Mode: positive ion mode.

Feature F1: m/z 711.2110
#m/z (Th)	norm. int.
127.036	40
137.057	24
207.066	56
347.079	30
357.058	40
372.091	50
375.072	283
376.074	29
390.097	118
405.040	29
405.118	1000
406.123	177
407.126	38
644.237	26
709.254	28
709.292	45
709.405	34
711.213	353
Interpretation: C32H39O18+; most likely C32H38O18 as [M+H]+. No structure assigned. Estimated probability 0.84. Observed at 223 s.
Fragment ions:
  711.213 = C32H39O18+ precursor
  405.118 = C20H21O9+
  375.072 = C18H15O9+
  357.058 = C18H13O8+
  207.066 = C11H11O4+

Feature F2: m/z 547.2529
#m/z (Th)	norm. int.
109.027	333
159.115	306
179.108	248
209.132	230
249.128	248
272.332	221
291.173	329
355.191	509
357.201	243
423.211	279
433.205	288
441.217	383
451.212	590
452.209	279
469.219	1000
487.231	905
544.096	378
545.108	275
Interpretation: Ion formula probably C29H39O10+. Estimated probability 0.60. Observed at 225 s.
Fragment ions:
  487.231 = C27H35O8+
  469.219 = C27H33O7+
  451.212 = C27H31O6+
  433.205 = C20H33O10+
  355.191 = C22H27O4+
  291.173 = C21H23O+
  249.128 = C18H17O+
  209.132 = C16H17+
  179.108 = C11H15O2+
  109.027 = C6H5O2+
Ranked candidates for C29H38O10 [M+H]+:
  0.15 C=C1C2CCC3(C)C(C4=CC(=O)OC4O)OC(=O)CC13OC1CC(OC(C)=O)C(C)(C)C(CC(=O)OC)C12C
  0.06 C=C1C2CCC3(C)C(C4=CC(O)OC4=O)OC(=O)CC13OC1CC(OC(C)=O)C(C)(C)C(CC(=O)OC)C12C
  0.04 COC(=O)CC1C(C)(C)C(OC(C)=O)CC2OC34CC(=O)OC(c5ccoc5)C3(C)CCC(=O)C4(O)CC21C
  0.75 none of these

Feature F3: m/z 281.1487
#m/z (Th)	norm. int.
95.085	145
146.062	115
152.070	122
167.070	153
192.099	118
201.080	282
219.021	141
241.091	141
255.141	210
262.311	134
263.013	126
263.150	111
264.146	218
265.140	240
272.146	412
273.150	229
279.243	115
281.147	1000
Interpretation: No annotation. Observed at 204 s.

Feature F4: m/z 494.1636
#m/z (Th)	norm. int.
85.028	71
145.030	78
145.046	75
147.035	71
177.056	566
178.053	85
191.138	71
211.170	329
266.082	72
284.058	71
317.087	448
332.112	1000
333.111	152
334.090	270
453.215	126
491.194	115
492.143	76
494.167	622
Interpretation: Mass differences fit C6H10O5 to 332.112. Fragments with one fitting formula: 85.028 C4H5O2+. Observed at 190 s.

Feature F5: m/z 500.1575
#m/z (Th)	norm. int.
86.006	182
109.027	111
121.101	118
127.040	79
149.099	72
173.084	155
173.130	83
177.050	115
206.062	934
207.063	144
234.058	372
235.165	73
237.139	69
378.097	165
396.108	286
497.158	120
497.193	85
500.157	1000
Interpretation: Not annotated. Observed at 201 s.

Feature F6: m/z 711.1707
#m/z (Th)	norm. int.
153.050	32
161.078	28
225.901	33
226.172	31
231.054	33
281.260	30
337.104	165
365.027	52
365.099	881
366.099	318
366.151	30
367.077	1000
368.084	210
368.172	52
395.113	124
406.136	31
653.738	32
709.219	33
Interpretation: Ion formula probably C36H32NaO14+. Estimated probability 0.83. Observed at 295 s.

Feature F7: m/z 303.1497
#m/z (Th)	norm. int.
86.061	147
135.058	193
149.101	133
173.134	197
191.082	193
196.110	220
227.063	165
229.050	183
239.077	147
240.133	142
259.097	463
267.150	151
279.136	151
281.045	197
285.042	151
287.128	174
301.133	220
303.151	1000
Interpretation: Fragments with one fitting formula: 86.061 C4H8NO+. Observed at 227 s.

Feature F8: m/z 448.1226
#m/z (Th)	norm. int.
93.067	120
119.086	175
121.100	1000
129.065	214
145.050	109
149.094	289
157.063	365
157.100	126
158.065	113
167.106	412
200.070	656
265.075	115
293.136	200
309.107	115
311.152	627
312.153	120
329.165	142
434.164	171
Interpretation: Ion formula probably C21H22NO10+. Another ion of the same compound would help confirm this. Estimated probability 0.70. Observed at 190 s.
Fragment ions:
  200.070 = C12H10NO2+
  167.106 = C10H15O2+
  157.100 = C12H13+
  157.063 = C11H9O+
  145.050 = C6H9O4+
  121.100 = C9H13+
  119.086 = C9H11+

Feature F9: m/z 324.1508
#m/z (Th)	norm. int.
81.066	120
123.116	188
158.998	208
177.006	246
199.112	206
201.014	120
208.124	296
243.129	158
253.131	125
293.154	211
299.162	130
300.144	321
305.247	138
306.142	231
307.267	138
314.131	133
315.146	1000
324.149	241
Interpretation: Mass differences fit H2O to 306.142. Observed at 215 s.

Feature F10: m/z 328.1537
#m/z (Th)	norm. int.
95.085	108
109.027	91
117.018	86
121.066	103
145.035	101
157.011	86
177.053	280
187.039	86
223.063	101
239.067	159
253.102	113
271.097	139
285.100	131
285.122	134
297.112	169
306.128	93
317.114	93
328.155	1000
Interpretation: Ion formula probably C19H22NO4+. Estimated probability 0.83. Observed at 220 s.
Fragment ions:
  328.155 = C19H22NO4+ precursor
  297.112 = C18H17O4+
  271.097 = C16H15O4+
  187.039 = C11H7O3+
  177.053 = C10H9O3+
  121.066 = C8H9O+
  117.018 = C4H5O4+
  109.027 = C6H5O2+
  95.085 = C7H11+

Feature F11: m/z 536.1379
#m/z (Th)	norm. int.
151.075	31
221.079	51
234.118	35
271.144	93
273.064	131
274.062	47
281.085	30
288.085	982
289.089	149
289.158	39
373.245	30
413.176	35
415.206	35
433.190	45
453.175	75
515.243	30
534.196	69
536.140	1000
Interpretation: C24H26NO13+; most likely C24H25NO13 as [M+H]+. No structure assigned. This scan alone may not settle the call. Estimated probability 0.88. Observed at 228 s.
Fragment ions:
  536.140 = C24H26NO13+ precursor
  288.085 = C15H14NO5+
  221.079 = C12H13O4+

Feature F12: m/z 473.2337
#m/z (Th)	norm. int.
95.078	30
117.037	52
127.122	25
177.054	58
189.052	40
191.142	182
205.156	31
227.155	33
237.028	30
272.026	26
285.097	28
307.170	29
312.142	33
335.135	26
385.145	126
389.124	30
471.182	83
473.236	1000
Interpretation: Ion formula probably C21H38NaO10+. Another ion of the same compound would help confirm this. Observed at 202 s.

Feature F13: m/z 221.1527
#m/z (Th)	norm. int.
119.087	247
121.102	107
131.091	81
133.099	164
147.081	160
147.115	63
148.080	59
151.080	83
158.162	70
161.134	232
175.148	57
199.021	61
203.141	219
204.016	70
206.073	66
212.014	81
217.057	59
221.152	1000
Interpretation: Mass differences fit H2O to 203.141, CH2O2 to 175.148. Fragments with one fitting formula: 121.102 C9H13+. Observed at 295 s.

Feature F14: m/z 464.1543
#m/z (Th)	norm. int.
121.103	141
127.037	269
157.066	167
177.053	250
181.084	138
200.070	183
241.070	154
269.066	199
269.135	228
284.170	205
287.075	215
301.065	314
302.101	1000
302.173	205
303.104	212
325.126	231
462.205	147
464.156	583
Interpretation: C22H26NO10+; most likely C22H25NO10 as [M+H]+. No structure assigned. This scan alone may not settle the call. Estimated probability 0.88. Observed at 192 s.
Fragment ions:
  464.156 = C22H26NO10+ precursor
  325.126 = C16H21O7+
  302.173 = C18H24NO3+
  302.101 = C16H16NO5+
  287.075 = C12H15O8+
  269.066 = C12H13O7+
  241.070 = C11H13O6+
  200.070 = C12H10NO2+
  177.053 = C10H9O3+
  157.066 = C11H9O+
  127.037 = C6H7O3+

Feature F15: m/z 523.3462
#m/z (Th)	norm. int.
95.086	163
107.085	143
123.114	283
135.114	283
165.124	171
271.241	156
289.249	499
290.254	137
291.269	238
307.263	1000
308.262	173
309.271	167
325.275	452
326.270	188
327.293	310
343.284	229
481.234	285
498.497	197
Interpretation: Mass differences fit C6H12O6 to 343.284. Fragments with one fitting formula: 95.086 C7H11+. Observed at 205 s.

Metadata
Sample origin: Citrus sinensis
Mass spectrometer: maXis 4G
Study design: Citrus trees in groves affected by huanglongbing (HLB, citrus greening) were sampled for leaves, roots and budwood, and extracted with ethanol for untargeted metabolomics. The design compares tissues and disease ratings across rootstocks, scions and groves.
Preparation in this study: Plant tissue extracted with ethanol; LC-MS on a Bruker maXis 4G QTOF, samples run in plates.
This injection: genotype: rootstock: Swingle; material: Budwood; strain: Valencia; hlb disease rating: 3
Study: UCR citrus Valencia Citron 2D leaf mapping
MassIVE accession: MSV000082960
